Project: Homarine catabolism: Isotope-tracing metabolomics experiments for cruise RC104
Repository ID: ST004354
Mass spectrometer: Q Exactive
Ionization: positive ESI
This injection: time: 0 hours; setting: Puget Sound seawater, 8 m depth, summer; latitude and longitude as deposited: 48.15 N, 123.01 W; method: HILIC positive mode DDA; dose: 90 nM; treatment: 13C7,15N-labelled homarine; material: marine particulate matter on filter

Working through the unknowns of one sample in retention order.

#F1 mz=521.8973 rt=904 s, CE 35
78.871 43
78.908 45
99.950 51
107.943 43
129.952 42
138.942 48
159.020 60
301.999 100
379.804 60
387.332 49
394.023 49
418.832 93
Likely inorganic or metal-containing ion.

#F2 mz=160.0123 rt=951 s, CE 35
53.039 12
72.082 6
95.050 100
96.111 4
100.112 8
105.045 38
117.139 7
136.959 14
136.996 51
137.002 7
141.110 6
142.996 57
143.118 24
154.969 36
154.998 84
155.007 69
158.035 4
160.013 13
No annotation.

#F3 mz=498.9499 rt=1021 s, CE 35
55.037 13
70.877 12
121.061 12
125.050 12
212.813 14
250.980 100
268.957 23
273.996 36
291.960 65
Likely inorganic or metal-containing ion.
